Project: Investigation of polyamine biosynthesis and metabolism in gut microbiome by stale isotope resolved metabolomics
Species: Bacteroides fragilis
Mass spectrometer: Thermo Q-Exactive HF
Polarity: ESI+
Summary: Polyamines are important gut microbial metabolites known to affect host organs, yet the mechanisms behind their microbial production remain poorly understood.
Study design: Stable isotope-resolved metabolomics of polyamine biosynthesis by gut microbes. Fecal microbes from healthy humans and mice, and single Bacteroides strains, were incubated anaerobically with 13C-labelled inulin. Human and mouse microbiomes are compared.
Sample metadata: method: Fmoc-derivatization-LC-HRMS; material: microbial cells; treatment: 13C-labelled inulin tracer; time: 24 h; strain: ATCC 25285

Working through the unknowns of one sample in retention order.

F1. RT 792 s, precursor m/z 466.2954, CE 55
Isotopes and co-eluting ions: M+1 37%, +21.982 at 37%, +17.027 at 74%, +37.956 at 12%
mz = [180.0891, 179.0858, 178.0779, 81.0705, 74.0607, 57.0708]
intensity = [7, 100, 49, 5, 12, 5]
Ion C29H40NO4+, likely [M+H]+ of C29H39NO4; structure open.
Chance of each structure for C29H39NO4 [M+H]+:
- 2-(9H-fluoren-9-ylmethoxycarbonylamino)tetradecanoic acid, CCCCCCCCCCCCC(NC(=O)OCC1c2ccccc2-c2ccccc21)C(=O)O 0.19
- 14-(9H-fluoren-9-ylmethoxycarbonylamino)tetradecanoic acid, O=C(O)CCCCCCCCCCCCCNC(=O)OCC1c2ccccc2-c2ccccc21 0.04
- none of these 0.77
Peaks:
- 179.0858 C14H11+
- 178.0779 C14H10+•
- 81.0705 C6H9+
- 74.0607 C3H8NO+
- 57.0708 C4H9+

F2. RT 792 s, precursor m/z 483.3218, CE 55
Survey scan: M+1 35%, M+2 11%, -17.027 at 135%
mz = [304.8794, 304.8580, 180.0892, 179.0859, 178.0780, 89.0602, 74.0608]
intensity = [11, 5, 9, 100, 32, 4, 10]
Ion C29H43N2O4+, likely [M+NH4]+ of C29H39NO4; structure open.
Peaks:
- 179.0859 C14H11+
- 178.0780 C14H10+•
- 74.0608 C3H8NO+

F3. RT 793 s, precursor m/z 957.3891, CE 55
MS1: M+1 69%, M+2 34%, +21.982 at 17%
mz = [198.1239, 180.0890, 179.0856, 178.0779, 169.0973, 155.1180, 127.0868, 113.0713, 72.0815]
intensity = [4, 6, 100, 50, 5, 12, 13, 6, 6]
By mass alone: 127.0868 C6H11N2O+, 113.0713 C5H9N2O+, 72.0815 C4H10N+.

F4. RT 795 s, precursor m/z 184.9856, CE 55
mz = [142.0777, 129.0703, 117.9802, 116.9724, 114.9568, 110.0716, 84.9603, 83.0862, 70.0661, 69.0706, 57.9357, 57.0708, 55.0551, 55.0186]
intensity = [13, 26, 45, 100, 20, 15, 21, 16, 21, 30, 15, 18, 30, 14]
Unknown.

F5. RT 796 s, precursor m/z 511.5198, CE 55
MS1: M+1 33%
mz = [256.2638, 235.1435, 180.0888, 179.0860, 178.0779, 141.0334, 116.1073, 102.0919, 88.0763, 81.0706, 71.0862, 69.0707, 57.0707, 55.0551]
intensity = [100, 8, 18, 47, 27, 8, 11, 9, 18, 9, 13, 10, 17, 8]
Best ion formula, uncertain: C32H67N2O2+. Likely class: Fatty Acyls.
Peaks:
- 256.2638 C16H34NO+
- 116.1073 C6H14NO+
- 102.0919 C5H12NO+
- 88.0763 C4H10NO+
- 81.0706 C6H9+
- 71.0862 C5H11+
- 69.0707 C5H9+
- 57.0707 C4H9+
- 55.0551 C4H7+

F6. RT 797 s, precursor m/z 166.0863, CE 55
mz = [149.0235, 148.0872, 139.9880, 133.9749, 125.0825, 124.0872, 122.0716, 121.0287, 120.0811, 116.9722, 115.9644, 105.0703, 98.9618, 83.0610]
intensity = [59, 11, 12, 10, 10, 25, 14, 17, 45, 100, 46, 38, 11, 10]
Ion C9H12NO2+, likely [M+H]+ of C9H11NO2; structure open. Some main peaks are unassigned, so the spectrum may be mixed. The spectrum may be mixed.

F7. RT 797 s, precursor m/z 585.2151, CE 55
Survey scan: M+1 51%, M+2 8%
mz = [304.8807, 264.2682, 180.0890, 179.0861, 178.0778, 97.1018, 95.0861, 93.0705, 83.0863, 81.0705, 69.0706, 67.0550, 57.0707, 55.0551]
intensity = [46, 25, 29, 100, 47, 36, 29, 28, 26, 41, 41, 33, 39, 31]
Ion C35H34KN2O4+, likely [M+K]+ of C35H34N2O4; structure open. Another ion of the same compound would help confirm this.
Peaks:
- 179.0861 C14H11+
- 178.0778 C14H10+•
- 97.1018 C7H13+
- 95.0861 C7H11+
- 93.0705 C7H9+
- 83.0863 C6H11+
- 81.0705 C6H9+
- 69.0706 C5H9+
- 67.0550 C5H7+
- 57.0707 C4H9+
- 55.0551 C4H7+

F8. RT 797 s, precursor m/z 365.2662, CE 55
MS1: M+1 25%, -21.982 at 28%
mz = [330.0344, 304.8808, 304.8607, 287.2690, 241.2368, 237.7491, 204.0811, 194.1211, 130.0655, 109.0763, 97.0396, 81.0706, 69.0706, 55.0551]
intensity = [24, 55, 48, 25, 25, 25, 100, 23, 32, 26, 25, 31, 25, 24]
Best ion formula, uncertain: C20H38NaO4+. Another ion of the same compound would help confirm this. Some main peaks are unassigned, so the spectrum may be mixed.

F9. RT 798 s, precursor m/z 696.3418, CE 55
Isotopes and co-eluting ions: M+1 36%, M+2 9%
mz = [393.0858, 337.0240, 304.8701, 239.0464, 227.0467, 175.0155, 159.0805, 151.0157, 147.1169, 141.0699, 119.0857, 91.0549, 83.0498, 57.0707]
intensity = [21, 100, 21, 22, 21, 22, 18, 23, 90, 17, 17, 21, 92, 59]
By mass alone: 119.0857 C9H11+, 91.0549 C7H7+, 83.0498 C5H7O+, 57.0707 C4H9+.

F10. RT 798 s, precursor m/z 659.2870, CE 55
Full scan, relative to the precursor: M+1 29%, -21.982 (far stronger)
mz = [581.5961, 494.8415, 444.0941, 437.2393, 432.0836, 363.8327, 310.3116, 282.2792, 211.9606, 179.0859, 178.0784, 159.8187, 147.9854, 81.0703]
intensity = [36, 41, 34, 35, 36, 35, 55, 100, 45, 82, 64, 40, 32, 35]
Best ion formula, uncertain: C33H50NaO8P2+. Another ion of the same compound would help confirm this. Some main peaks are unassigned, so the spectrum may be mixed.

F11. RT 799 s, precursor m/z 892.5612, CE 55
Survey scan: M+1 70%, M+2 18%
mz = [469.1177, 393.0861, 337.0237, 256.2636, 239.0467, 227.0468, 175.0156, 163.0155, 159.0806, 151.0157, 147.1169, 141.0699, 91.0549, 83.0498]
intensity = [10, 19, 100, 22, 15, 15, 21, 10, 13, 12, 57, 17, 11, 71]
By mass alone: 91.0549 C7H7+, 83.0498 C5H7O+.

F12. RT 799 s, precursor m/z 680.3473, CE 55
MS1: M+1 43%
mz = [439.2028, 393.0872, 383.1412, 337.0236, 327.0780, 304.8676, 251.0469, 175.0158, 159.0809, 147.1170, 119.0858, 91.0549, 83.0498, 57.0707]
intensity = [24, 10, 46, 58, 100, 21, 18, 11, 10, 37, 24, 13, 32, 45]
By mass alone: 159.0809 C11H11O+, 147.1170 C11H15+, 119.0858 C9H11+, 91.0549 C7H7+, 83.0498 C5H7O+, 57.0707 C4H9+.

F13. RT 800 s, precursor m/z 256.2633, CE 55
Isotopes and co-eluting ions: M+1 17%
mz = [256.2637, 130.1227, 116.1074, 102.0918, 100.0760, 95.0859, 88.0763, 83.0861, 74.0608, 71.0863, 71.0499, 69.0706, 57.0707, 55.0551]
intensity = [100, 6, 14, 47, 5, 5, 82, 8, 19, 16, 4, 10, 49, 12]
[M+H]+ of C16H33NO; probably Palmitamide, CCCCCCCCCCCCCCCC(N)=O or a near isomer. Likely class: Fatty Acyls.
Chance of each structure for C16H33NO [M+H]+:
- Palmitamide, CCCCCCCCCCCCCCCC(N)=O 0.44
- none of these 0.56
Peaks:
- 256.2637 C16H34NO+ precursor
- 130.1227 C7H16NO+
- 116.1074 C6H14NO+
- 102.0918 C5H12NO+
- 100.0760 C5H10NO+
- 95.0859 C7H11+
- 88.0763 C4H10NO+
- 83.0861 C6H11+
- 74.0608 C3H8NO+
- 71.0863 C5H11+
- 71.0499 C4H7O+
- 69.0706 C5H9+
- 57.0707 C4H9+
- 55.0551 C4H7+

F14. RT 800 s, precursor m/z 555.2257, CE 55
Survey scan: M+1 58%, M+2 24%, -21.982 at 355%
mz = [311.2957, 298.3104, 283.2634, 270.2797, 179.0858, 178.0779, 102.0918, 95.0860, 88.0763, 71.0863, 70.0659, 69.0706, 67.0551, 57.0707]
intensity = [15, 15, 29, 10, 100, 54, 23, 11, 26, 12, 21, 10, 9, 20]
Ion C34H32N2NaO4+, likely [M+Na]+ of C34H32N2O4; structure open. Another ion of the same compound would help confirm this.
Peaks:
- 179.0858 C14H11+
- 178.0779 C14H10+•
- 102.0918 C5H12NO+
- 95.0860 C7H11+
- 88.0763 C4H10NO+
- 71.0863 C5H11+
- 70.0659 C4H8N+
- 69.0706 C5H9+
- 67.0551 C5H7+
- 57.0707 C4H9+

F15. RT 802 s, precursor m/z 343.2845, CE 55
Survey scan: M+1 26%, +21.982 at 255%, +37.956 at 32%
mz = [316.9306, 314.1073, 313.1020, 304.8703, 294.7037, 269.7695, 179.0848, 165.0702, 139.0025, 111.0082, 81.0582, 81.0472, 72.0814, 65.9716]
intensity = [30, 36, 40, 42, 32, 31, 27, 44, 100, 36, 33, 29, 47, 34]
Best ion formula, uncertain: C20H39O4+. This scan alone may not settle the call. Some main peaks are unassigned, so the spectrum may be mixed.
